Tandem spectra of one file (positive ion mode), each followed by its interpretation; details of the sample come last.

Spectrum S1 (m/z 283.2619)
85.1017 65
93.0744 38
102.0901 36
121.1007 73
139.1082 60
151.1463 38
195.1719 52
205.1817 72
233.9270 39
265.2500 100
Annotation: Composition C18H35O2+; not identified further. Much of the strong signal is not assigned to this ion. RT 10.5 min.

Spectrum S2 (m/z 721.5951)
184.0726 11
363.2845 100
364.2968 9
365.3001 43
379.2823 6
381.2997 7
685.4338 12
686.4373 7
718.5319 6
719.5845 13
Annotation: Best ion formula, uncertain: C44H81O7+. Much of the strong signal is not assigned to this ion. RT 10.6 min.

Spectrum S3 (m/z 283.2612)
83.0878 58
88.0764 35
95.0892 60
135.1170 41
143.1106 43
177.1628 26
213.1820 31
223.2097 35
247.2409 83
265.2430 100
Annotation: Ion C18H35O2+, likely [M+H]+ of C18H34O2; structure open. Much of the strong signal is not assigned to this ion. RT 10.5 min.

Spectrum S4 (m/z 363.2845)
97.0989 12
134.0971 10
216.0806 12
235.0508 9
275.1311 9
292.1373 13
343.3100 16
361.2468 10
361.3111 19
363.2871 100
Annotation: Best ion formula, uncertain: C21H40NaO3+. Another ion of the same compound would help confirm this. RT 10.5 min.

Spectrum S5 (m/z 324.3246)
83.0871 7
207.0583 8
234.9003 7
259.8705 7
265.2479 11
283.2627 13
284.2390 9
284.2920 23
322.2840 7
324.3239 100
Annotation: Best ion formula, uncertain: C21H42NO+. RT 10.6 min.

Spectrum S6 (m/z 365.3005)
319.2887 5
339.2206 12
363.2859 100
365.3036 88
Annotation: Composition C21H42NaO3+; not identified further. Another ion of the same compound would help confirm this. RT 10.5 min.

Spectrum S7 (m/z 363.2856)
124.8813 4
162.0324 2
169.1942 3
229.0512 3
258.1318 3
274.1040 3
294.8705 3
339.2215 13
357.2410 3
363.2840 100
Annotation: Best ion formula, uncertain: C21H40NaO3+. Another ion of the same compound would help confirm this. RT 10.5 min.

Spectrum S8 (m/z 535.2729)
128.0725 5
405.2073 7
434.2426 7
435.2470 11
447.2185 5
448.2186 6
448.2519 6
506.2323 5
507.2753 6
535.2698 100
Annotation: Unassigned. RT 10.6 min.

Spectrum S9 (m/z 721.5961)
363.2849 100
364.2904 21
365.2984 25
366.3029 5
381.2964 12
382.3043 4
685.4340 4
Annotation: Best ion formula, uncertain: C44H81O7+. A better scan would help confirm this. Much of the strong signal is not assigned to this ion. RT 10.5 min.

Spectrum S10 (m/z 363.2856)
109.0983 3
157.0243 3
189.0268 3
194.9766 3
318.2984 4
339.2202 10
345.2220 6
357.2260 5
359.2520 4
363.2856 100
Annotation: Best ion formula, uncertain: C21H40NaO3+. Another ion of the same compound would help confirm this. RT 10.5 min.

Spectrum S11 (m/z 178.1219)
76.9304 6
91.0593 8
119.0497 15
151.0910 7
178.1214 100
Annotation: Composition C11H16NO+; not identified further. RT 10.5 min.

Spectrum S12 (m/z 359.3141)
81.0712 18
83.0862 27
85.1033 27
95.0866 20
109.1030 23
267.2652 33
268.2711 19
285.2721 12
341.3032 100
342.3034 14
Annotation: A weak lead: MG 18:0, C21H42O4, [M+H]+. RT 10.5 min.

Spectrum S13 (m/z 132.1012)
86.0974 85 C5H12N+
87.1001 4
97.0093 7
106.0135 7
111.0210 5
120.0251 6
132.1016 100 precursor
Annotation: Ion C6H14NO2+, likely [M+H]+ of C6H13NO2; structure open. Likely class: Carboxylic acids and derivatives. A better scan would help confirm this. Estimated probability 0.93. RT 10.6 min.
Ranked candidates for C6H13NO2 [M+H]+: Leucine, CC(C)CC(N)C(=O)O, p=0.47 | Isoleucine, CCC(C)C(N)C(=O)O, p=0.06 | not listed, p=0.47

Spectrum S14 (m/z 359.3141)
95.0828 15
109.1022 16 C8H13+
111.1212 10
139.0704 9
249.2430 10
267.2646 54
268.2673 16
339.2246 8
339.3059 10
341.3037 100 C21H41O3+
Annotation: A weak lead: MG 18:0, C21H42O4, [M+H]+. Estimated probability 0.58. RT 10.5 min.

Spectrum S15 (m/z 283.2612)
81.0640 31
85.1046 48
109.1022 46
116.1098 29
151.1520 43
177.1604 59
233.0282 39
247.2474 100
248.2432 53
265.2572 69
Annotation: Best ion formula, uncertain: C18H35O2+. Much of the strong signal is not assigned to this ion. RT 10.6 min.

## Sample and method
Species: Mus musculus
Acquired on: maXis
Run details: extract: ethanol-water (9:1); strain: C57Bl/6; treatment: normal chow diet; material: feces; method: reverse phase C18, ESI positive, maXis Impact HD; time: 6 months; antibiotics: none
Data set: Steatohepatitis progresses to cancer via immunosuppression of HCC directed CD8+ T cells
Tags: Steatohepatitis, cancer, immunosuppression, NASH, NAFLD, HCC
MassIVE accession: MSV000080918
